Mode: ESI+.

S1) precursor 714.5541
strong (>30%): 262.253 [C18H32N+]
medium (5-30%): 573.488 [C37H65O4+] 534.488 [C34H64NO3+] 516.478 [C34H62NO2+] 280.263 [C18H34NO+] 272.259 [C16H34NO2+] 250.253 [C17H32N+]
weak (<5%): 696.540 518.493 [C34H64NO2+] 504.478 [C33H62NO2+] 245.227 [C18H29+] 233.226 [C17H29+] 135.117 121.102 107.086 95.086 93.070 81.071
ID: Tentatively the lipid HexCer 34:2;O3 (C40H75NO9, [M+H]+). (p = 0.63). tR 449 s.

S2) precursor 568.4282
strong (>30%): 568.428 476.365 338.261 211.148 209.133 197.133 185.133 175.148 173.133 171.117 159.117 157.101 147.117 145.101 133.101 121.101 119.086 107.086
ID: Fragments with one fitting formula: 173.133 C13H17+, 171.117 C13H15+, 159.117 C12H15+, 157.101 C12H13+, 147.117 C11H15+, 145.101 C11H13+, 133.101 C10H13+, 121.101 C9H13+, 119.086 C9H11+, 107.086 C8H11+. Tentative formulas, best first: C36H59NO2P+ 0.16. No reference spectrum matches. tR 450 s.

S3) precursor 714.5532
strong (>30%): 262.253 [C18H32N+]
medium (5-30%): 573.487 534.488 516.478 [C34H62NO2+] 280.263 [C18H34NO+] 272.258 250.253 [C17H32N+]
weak (<5%): 696.545 518.495 [C34H64NO2+] 504.477 245.226 [C18H29+] 233.226 [C17H29+] 135.117 121.102 119.085 107.086 95.086 81.071
ID: Tentatively the lipid HexCer 34:2;O3 (C40H75NO9, [M+H]+). (p = 0.63). tR 446 s.

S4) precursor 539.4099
strong (>30%): 539.410 [C35H55O4+ (precursor)] 439.357 421.346 231.175 [C16H23O+] 213.164 [C16H21+] 203.179 [C15H23+] 201.164 [C15H21+] 191.179 [C14H23+] 189.164 [C14H21+] 135.117 [C10H15+] 95.086 [C7H11+] 83.050 [C5H7O+]
medium (5-30%): 403.335 187.148 [C14H19+] 157.101 [C12H13+] 149.133 [C11H17+] 121.101 [C9H13+] 107.086 [C8H11+]
ID: Ion formula C35H55O4+; adduct and structure open. Class: Prenol lipids. (p = 1.00). tR 442 s.

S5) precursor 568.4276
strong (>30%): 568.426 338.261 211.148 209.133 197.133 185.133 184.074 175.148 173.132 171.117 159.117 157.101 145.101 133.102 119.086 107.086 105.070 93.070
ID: Fragments with one fitting formula: 173.132 C13H17+, 171.117 C13H15+, 159.117 C12H15+, 157.101 C12H13+, 145.101 C11H13+, 133.102 C10H13+, 119.086 C9H11+, 107.086 C8H11+, 105.070 C8H9+, 93.070 C7H9+. No confident formula. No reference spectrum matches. tR 445 s.

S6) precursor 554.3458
strong (>30%): 184.073 [C5H15NO4P+] 104.107 [C5H14NO+]
medium (5-30%): 554.343 [C26H53NO9P+ (precursor)] 536.503 536.333 520.342 424.210 [C18H35NO8P+] 422.341 [C22H49NO4P+] 406.199 86.097 [C5H12N+]
weak (<5%): 522.224 282.279 191.179 [C14H23+] 121.101 [C9H13+] 95.086 81.070 73.029 60.045 [C2H6NO+]
ID: Tentatively the lipid PC 18:0;O (C26H52NO9P, [M+H]+). (p = 0.86). tR 442 s.

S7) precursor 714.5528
strong (>30%): 262.253 [C18H32N+]
medium (5-30%): 573.488 [C37H65O4+] 534.489 [C34H64NO3+] 516.478 [C34H62NO2+] 280.264 [C18H34NO+] 272.259 [C16H34NO2+] 250.253 [C17H32N+] 233.227 [C17H29+]
weak (<5%): 696.539 518.495 [C34H64NO2+] 504.476 245.226 [C18H29+] 135.117 121.102 109.102 107.086 95.086 81.070
ID: Tentatively the lipid HexCer 34:2;O3 (C40H75NO9, [M+H]+). (p = 0.63). tR 444 s.

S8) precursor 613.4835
strong (>30%): 613.483 [C39H65O5+ (precursor)]
medium (5-30%): 595.471 337.273 335.258 261.221 [C18H29O+] 259.206 [C18H27O+] 173.132 [C13H17+] 161.133 [C12H17+] 149.133 [C11H17+] 147.117 [C11H15+] 135.117 [C10H15+] 133.101 [C10H13+] 123.117 [C9H15+] 121.102 [C9H13+] 109.102 [C8H13+] 95.086 [C7H11+] 81.070 [C6H9+] 67.055 [C5H7+]
ID: Ion formula C39H65O5+; adduct and structure open. (p = 1.00). tR 448 s.

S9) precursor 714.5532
strong (>30%): 262.253 [C18H32N+]
medium (5-30%): 573.489 [C37H65O4+] 534.489 [C34H64NO3+] 516.478 [C34H62NO2+] 504.478 [C33H62NO2+] 280.264 [C18H34NO+] 272.258 [C16H34NO2+] 250.253 [C17H32N+] 245.226 [C18H29+] 233.227 [C17H29+]
weak (<5%): 696.541 518.494 [C34H64NO2+] 135.116 121.101 109.102 107.086 95.086 81.071
ID: Tentatively the lipid HexCer 34:2;O3 (C40H75NO9, [M+H]+). (p = 0.63). tR 448 s.

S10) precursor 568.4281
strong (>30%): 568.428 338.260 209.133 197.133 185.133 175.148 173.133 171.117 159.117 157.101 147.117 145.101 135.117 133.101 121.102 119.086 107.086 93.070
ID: Fragments with one fitting formula: 173.133 C13H17+, 171.117 C13H15+, 159.117 C12H15+, 157.101 C12H13+, 147.117 C11H15+, 145.101 C11H13+, 135.117 C10H15+, 133.101 C10H13+, 121.102 C9H13+, 119.086 C9H11+, 107.086 C8H11+, 93.070 C7H9+. Tentative formulas, best first: C36H59NO2P+ 0.15. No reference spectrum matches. tR 449 s.

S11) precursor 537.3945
strong (>30%): 437.342 [C30H45O2+] 419.331 [C30H43O+] 407.332 [C29H43O+] 229.159 [C16H21O+] 215.143 [C15H19O+] 191.179 [C14H23+] 83.050 [C5H7O+]
medium (5-30%): 537.397 [C35H53O4+ (precursor)] 519.386 [C35H51O3+ (loss of H2O)] 401.319 389.321 [C29H41+] 203.179 [C15H23+] 201.163 199.149 [C15H19+] 189.164 [C14H21+] 187.148 135.117 [C10H15+] 95.086 [C7H11+]
ID: Ion C35H53O4+, likely [M+H-2H2O]+ of C35H56O6; structure open. (p = 0.75). tR 445 s.

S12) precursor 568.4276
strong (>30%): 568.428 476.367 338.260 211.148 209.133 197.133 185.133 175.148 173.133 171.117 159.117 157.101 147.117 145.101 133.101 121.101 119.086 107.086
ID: Fragments with one fitting formula: 173.133 C13H17+, 171.117 C13H15+, 159.117 C12H15+, 157.101 C12H13+, 147.117 C11H15+, 145.101 C11H13+, 133.101 C10H13+, 121.101 C9H13+, 119.086 C9H11+, 107.086 C8H11+. Tentative formulas, best first: C38H54N3O+ 0.10. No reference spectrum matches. tR 448 s.

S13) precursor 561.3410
strong (>30%): 561.341 [C30H50NaO8+ (precursor)] 529.314 [C29H46NaO7+ (loss of CH4O)] 445.258 [C24H38NaO6+] 429.262 [C24H38NaO5+] 411.252 [C24H36NaO4+] 345.204 [C19H30NaO4+] 329.209 [C19H30NaO3+] 277.142 [C14H22NaO4+] 261.146 [C14H22NaO3+] 229.120 [C13H18NaO2+] 177.089 [C9H14NaO2+]
medium (5-30%): 413.227 397.235 [C23H34NaO4+] 361.199 [C19H30NaO5+] 327.193 [C19H28NaO3+] 245.151 [C14H22NaO2+] 245.115 [C13H18NaO3+] 161.058 [C8H10NaO2+]
ID: Best ion formula, uncertain: C30H50NaO8+. This spectrum alone may not be enough to confirm it. (p = 0.68). tR 448 s.

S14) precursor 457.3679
strong (>30%): 457.367 [C30H49O3+ (precursor)] 439.357 421.347 [C30H45O+ (loss of 2 H2O)]
medium (5-30%): 327.268 [C23H35O+] 285.221 [C20H29O+] 231.174 [C16H23O+] 217.159 [C15H21O+] 213.164 [C16H21+] 203.179 201.165 [C15H21+] 199.148 [C15H19+] 191.180 [C14H23+] 187.148 [C14H19+] 161.132 [C12H17+] 135.117 [C10H15+] 123.117 [C9H15+] 109.102 [C8H13+] 95.086 [C7H11+]
ID: Ion formula C30H49O3+; adduct and structure open. (p = 1.00). tR 444 s.

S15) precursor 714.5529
strong (>30%): 262.253 [C18H32N+]
medium (5-30%): 573.488 [C37H65O4+] 534.489 [C34H64NO3+] 518.493 [C34H64NO2+] 516.478 [C34H62NO2+] 280.264 [C18H34NO+] 272.258 [C16H34NO2+] 250.253 [C17H32N+]
weak (<5%): 696.541 504.475 245.226 [C18H29+] 233.227 [C17H29+] 121.101 119.086 107.086 95.086 93.070 81.070
ID: Tentatively the lipid HexCer 34:2;O3 (C40H75NO9, [M+H]+). (p = 0.63). tR 443 s.

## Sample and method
Species: Eryngium yuccifolium
Instrument: Orbitrap Fusion
Setting: botanical garden, adult live plants
Material: leaf
Project: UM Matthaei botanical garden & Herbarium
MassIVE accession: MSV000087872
